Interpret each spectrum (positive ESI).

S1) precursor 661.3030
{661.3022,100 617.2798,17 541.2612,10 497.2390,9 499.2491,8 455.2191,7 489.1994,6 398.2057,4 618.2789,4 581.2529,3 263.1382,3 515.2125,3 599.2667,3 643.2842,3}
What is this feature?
Ion C30H46N4NaO11+, likely [M+Na]+ of C30H46N4O11; structure open. This ion alone may not settle the call. Estimated probability 0.80. Retention 213 s.
Peak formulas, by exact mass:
m/z 661.3022 C30H46N4NaO11+ precursor
m/z 618.2789 C29H43N2NaO11+•
m/z 599.2667 C28H40N4NaO9+ (C2H6O2 lost)
m/z 581.2529 C25H40N3NaO11+•
m/z 499.2491 C23H40NaO10+

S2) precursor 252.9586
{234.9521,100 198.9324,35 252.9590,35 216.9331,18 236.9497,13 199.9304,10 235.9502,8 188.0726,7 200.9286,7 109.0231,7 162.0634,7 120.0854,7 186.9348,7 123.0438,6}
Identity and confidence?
Reads as inorganic or metal-containing ion. Estimated probability 0.80. Retention 76 s.

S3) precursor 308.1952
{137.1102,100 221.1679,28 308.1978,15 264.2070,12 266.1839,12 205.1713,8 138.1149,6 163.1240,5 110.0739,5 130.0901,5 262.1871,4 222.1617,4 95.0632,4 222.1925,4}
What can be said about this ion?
Ion formula probably C16H26N3O3+. This scan alone may not settle the call. Some main peaks are unassigned, so the spectrum may be mixed. Retention 147 s.

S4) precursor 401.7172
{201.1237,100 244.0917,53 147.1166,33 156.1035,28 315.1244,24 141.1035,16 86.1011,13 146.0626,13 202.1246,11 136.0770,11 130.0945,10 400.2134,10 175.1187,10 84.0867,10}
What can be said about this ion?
Small ions: 147.1166 C11H15+, 141.1035 C7H13N2O+, 136.0770 C8H10NO+. Formula: undetermined. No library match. Retention 179 s.

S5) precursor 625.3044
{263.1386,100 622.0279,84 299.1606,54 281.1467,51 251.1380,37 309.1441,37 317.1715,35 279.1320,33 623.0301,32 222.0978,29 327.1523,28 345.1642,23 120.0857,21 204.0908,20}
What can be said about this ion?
Ion C29H45N4O11+, likely [M+H]+ of C29H44N4O11; structure open. Estimated probability 0.80. Retention 223 s.
Chance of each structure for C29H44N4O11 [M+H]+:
0.08 CC(C)CC(NC(=O)C(CO)NCC(=O)C(O)C(O)C(O)CO)C(=O)NC(Cc1ccccc1)C(=O)N1CCCC1C(=O)O (in silico)
0.06 CCC(C)C(NC(=O)C(CO)NCC(=O)C(O)C(O)C(O)CO)C(=O)NC(Cc1ccccc1)C(=O)N1CCCC1C(=O)O (in silico)
0.86 none of these
Peak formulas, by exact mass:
m/z 327.1523 C10H23N4O8+
m/z 317.1715 C14H25N2O6+
m/z 309.1441 C15H21N2O5+
m/z 299.1606 C14H23N2O5+
m/z 281.1467 C9H21N4O6+
m/z 263.1386 C14H19N2O3+
m/z 251.1380 C13H19N2O3+
m/z 222.0978 C8H16NO6+
m/z 204.0908 C11H12N2O2+•

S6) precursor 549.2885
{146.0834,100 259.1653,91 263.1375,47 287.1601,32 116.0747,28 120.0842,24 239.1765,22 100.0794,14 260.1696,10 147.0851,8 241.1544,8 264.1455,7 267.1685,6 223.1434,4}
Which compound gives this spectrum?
Ion formula probably C27H41N4O8+. Estimated probability 0.63. Retention 224 s.
Peak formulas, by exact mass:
m/z 287.1601 C13H23N2O5+
m/z 264.1455 C11H22NO6+
m/z 259.1653 C12H23N2O4+
m/z 241.1544 C12H21N2O3+
m/z 239.1765 C13H23N2O2+
m/z 146.0834 C9H10N2+•

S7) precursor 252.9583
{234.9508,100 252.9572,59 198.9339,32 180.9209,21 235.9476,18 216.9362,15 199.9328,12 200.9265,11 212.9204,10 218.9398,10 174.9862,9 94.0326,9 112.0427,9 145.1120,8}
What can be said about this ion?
Reads as inorganic or metal-containing ion. Estimated probability 0.80. Retention 104 s.

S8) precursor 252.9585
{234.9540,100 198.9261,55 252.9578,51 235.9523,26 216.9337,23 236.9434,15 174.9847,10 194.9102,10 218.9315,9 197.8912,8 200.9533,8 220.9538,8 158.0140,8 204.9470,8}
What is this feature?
Reads as inorganic or metal-containing ion. Estimated probability 0.80. Retention 87 s.

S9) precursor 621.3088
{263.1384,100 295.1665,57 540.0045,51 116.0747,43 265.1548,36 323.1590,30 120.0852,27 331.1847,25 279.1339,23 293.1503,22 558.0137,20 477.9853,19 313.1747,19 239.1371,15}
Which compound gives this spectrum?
Ion formula probably C30H45N4O10+. This ion alone may not settle the call. Estimated probability 0.71. Retention 213 s.
Peak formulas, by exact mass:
m/z 295.1665 C15H23N2O4+
m/z 293.1503 C15H21N2O4+
m/z 279.1339 C14H19N2O4+
m/z 265.1548 C14H21N2O3+
m/z 263.1384 C14H19N2O3+

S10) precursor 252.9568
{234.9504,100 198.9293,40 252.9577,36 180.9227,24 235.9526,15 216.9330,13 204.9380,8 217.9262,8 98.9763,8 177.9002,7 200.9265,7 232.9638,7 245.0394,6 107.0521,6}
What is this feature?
Reads as inorganic or metal-containing ion. Estimated probability 0.80. Retention 84 s.

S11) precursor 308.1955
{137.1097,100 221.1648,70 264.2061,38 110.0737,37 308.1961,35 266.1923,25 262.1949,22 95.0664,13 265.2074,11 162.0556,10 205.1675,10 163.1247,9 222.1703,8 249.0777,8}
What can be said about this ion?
Ion formula probably C16H26N3O3+. This scan alone may not settle the call. Retention 146 s.

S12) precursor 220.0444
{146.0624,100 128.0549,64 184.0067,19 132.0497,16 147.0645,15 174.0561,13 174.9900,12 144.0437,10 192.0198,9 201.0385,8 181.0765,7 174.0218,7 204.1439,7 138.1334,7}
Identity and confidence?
Formula: undetermined. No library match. Retention 193 s.

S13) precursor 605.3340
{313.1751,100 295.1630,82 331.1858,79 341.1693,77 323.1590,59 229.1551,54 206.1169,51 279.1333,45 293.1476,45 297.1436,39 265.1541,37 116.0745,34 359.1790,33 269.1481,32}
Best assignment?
Ion C27H49N4O11+, likely [M+H]+ of C27H48N4O11; structure open. Class: Carboxylic acids and derivatives. Estimated probability 0.89. Retention 202 s.
Peak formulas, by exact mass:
m/z 359.1790 C11H27N4O9+
m/z 331.1858 C15H27N2O6+
m/z 313.1751 C15H25N2O5+
m/z 297.1436 C14H21N2O5+
m/z 279.1333 C14H19N2O4+
m/z 265.1541 C14H21N2O3+
m/z 229.1551 C11H21N2O3+
m/z 206.1169 C12H16NO2+

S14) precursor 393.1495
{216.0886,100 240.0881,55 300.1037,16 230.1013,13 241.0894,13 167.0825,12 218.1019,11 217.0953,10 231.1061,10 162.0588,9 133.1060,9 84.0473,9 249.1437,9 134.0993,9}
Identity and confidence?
Ion formula probably C16H21N6O6+. This scan alone may not settle the call. Estimated probability 0.71. Retention 187 s.
Chance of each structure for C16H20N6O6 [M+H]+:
0.30 COC(=O)NC(C(=O)OC)C(O)Cc1c(C)nc2n(C)c3nc[nH]c3c(=O)n12
0.70 none of these
Peak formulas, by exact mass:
m/z 218.1019 C9H16NO5+
m/z 167.0825 C8H11N2O2+

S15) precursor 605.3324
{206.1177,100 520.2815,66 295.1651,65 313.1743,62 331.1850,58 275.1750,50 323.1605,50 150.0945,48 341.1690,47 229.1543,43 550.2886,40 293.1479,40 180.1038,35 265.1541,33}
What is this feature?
Ion C27H49N4O11+, likely [M+H]+ of C27H48N4O11; structure open. This scan alone may not settle the call. Estimated probability 0.85. Retention 203 s.
Peak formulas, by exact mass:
m/z 550.2886 C23H42N4O11+•
m/z 323.1605 C16H23N2O5+
m/z 295.1651 C15H23N2O4+
m/z 275.1750 C16H23N2O2+
m/z 265.1541 C14H21N2O3+
m/z 229.1543 C11H21N2O3+
m/z 206.1177 C12H16NO2+

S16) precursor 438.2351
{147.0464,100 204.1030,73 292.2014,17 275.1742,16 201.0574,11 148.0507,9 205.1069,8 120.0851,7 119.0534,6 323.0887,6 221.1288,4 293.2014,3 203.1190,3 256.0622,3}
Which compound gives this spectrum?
[M+H]+ of C25H31N3O4, probably Dicoumaroyl Spermidine, O=C(C=Cc1ccc(O)cc1)NCCCCNCCCNC(=O)C=Cc1ccc(O)cc1. Estimated probability 0.77. Retention 219 s.
Chance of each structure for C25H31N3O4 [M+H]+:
0.77 Dicoumaroyl Spermidine, O=C(C=Cc1ccc(O)cc1)NCCCCNCCCNC(=O)C=Cc1ccc(O)cc1
0.07 O=C1CC(c2ccc(O)cc2)NCCCN(C(=O)C=Cc2ccc(O)cc2)CCCCN1
0.16 none of these
Peak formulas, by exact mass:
m/z 292.2014 C16H26N3O2+
m/z 275.1742 C16H23N2O2+
m/z 204.1030 C12H14NO2+

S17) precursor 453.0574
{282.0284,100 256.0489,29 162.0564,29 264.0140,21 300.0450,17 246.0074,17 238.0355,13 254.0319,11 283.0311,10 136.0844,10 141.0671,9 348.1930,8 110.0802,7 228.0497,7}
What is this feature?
Tentative formulas, best first: C18H17N2O10S+ 0.25. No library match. Retention 173 s.

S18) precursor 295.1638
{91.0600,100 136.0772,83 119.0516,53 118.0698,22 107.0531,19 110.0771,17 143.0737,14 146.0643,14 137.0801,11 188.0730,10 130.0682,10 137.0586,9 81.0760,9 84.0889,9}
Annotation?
Ion formula probably C15H23N2O4+. Some main peaks are unassigned, so the spectrum may be mixed. Retention 178 s.

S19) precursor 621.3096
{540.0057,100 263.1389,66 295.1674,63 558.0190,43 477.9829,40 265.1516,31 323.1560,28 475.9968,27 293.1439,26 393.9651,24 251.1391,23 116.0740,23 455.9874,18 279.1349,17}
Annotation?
Ion formula probably C30H45N4O10+. This ion alone may not settle the call. Estimated probability 0.64. Retention 212 s.
Peak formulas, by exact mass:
m/z 295.1674 C15H23N2O4+
m/z 293.1439 C10H21N4O6+
m/z 279.1349 C14H19N2O4+
m/z 265.1516 C9H21N4O5+
m/z 263.1389 C14H19N2O3+
m/z 251.1391 C13H19N2O3+

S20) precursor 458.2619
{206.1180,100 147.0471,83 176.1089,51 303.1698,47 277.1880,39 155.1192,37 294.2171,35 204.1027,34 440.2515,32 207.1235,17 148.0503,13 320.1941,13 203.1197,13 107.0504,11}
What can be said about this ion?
Ion C25H36N3O5+, likely [M+H]+ of C25H35N3O5; structure open. This scan alone may not settle the call. Estimated probability 0.76. Retention 185 s.
Peak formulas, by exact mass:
m/z 303.1698 C17H23N2O3+
m/z 294.2171 C16H28N3O2+
m/z 206.1180 C12H16NO2+
m/z 204.1027 C12H14NO2+
m/z 203.1197 C12H15N2O+
m/z 155.1192 C8H15N2O+
m/z 107.0504 C7H7O+

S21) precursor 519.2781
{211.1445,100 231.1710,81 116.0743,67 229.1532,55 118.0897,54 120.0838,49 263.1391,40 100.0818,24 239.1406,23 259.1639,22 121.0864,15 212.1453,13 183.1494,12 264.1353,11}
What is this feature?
Ion C26H39N4O7+, likely [M+H]+ of C26H38N4O7; structure open. This scan alone may not settle the call. Estimated probability 0.79. Retention 228 s.
Peak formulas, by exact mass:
m/z 264.1353 C13H18N3O3+
m/z 263.1391 C14H19N2O3+
m/z 259.1639 C12H23N2O4+
m/z 239.1406 C12H19N2O3+
m/z 231.1710 C11H23N2O3+
m/z 229.1532 C11H21N2O3+
m/z 211.1445 C11H19N2O2+
m/z 183.1494 C10H19N2O+

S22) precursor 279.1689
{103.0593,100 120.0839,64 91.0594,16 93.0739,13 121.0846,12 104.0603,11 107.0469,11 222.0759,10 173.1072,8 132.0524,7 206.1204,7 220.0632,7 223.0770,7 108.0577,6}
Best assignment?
Ion C15H23N2O3+, likely [M+H]+ of C15H22N2O3; structure open. Some main peaks are unassigned, so the spectrum may be mixed. Retention 205 s.

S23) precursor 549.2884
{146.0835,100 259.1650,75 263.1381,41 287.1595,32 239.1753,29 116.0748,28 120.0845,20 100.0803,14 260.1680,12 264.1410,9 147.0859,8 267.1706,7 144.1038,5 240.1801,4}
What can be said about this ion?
Ion formula probably C27H41N4O8+. Estimated probability 0.63. Retention 223 s.
Peak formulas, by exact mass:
m/z 287.1595 C13H23N2O5+
m/z 267.1706 C14H23N2O3+
m/z 263.1381 C14H19N2O3+
m/z 259.1650 C12H23N2O4+
m/z 239.1753 C13H23N2O2+
m/z 146.0835 C9H10N2+•

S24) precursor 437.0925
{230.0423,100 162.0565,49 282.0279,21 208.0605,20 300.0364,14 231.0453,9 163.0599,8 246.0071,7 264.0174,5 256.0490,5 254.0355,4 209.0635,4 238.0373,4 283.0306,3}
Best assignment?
Ion formula probably C20H18N2NaO8+. Estimated probability 0.87. Retention 168 s.
Peak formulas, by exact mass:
m/z 230.0423 C10H9NNaO4+
m/z 208.0605 C10H10NO4+

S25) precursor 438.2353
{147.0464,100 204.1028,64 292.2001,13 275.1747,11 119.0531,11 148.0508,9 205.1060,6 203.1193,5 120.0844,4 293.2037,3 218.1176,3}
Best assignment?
[M+H]+ of C25H31N3O4, probably Dicoumaroyl Spermidine, O=C(C=Cc1ccc(O)cc1)NCCCCNCCCNC(=O)C=Cc1ccc(O)cc1. Some main peaks are unassigned, so the spectrum may be mixed. Retention 220 s.

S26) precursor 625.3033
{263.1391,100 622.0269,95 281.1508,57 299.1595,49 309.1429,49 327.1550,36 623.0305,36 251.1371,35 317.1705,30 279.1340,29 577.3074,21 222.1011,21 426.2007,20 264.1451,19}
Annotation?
Ion C29H45N4O11+, likely [M+H]+ of C29H44N4O11; structure open. Estimated probability 0.78. Retention 224 s.
Chance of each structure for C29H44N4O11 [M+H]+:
0.08 CC(C)CC(NC(=O)C(CO)NCC(=O)C(O)C(O)C(O)CO)C(=O)NC(Cc1ccccc1)C(=O)N1CCCC1C(=O)O (in silico)
0.06 CCC(C)C(NC(=O)C(CO)NCC(=O)C(O)C(O)C(O)CO)C(=O)NC(Cc1ccccc1)C(=O)N1CCCC1C(=O)O (in silico)
0.86 none of these
Peak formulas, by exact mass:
m/z 327.1550 C15H23N2O6+
m/z 317.1705 C14H25N2O6+
m/z 299.1595 C14H23N2O5+
m/z 281.1508 C14H21N2O4+
m/z 279.1340 C14H19N2O4+
m/z 263.1391 C14H19N2O3+
m/z 222.1011 C11H14N2O3+•

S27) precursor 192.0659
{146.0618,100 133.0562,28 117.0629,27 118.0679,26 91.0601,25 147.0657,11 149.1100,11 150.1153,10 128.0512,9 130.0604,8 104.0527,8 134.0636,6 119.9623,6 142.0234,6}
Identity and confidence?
Composition C10H10NO3+; not identified further. Retention 182 s.

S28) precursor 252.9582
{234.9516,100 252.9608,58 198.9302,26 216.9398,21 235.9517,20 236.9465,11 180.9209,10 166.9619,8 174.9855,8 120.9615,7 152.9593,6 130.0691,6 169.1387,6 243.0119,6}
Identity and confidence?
Reads as inorganic or metal-containing ion. Estimated probability 0.80. Retention 72 s.

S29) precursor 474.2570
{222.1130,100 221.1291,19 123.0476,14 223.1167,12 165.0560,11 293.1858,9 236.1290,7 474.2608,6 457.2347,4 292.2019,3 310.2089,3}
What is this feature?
[M+H]+ of C25H35N3O6, probably Di-dihydrocaffeoyl spermidine, O=C(CCc1ccc(O)c(O)c1)NCCCCNCCCNC(=O)CCc1ccc(O)c(O)c1. Estimated probability 0.79. Retention 188 s.
Chance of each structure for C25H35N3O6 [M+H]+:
0.79 Di-dihydrocaffeoyl spermidine, O=C(CCc1ccc(O)c(O)c1)NCCCCNCCCNC(=O)CCc1ccc(O)c(O)c1
0.06 NCCCCN(CCCNC(=O)CCc1ccc(O)c(O)c1)C(=O)CCc1ccc(O)c(O)c1
0.03 NCCCNCCCCN(C(=O)CCc1ccc(O)c(O)c1)C(=O)CCc1ccc(O)c(O)c1
0.03 NCCCN(CCCCNC(=O)CCc1ccc(O)c(O)c1)C(=O)CCc1ccc(O)c(O)c1
0.09 none of these
Peak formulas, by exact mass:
m/z 474.2608 C25H36N3O6+ precursor
m/z 293.1858 C16H25N2O3+
m/z 236.1290 C13H18NO3+
m/z 222.1130 C12H16NO3+
m/z 221.1291 C12H17N2O2+
m/z 165.0560 C9H9O3+

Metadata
Organism: Mus musculus
Acquired on: maXis 4G
Treatment: vehicle
Time: time point 3
Material: feces
Extract: methanol-water (7:3)
Title: Bile acids gavage experiment
Keywords: bile acids, mice
MassIVE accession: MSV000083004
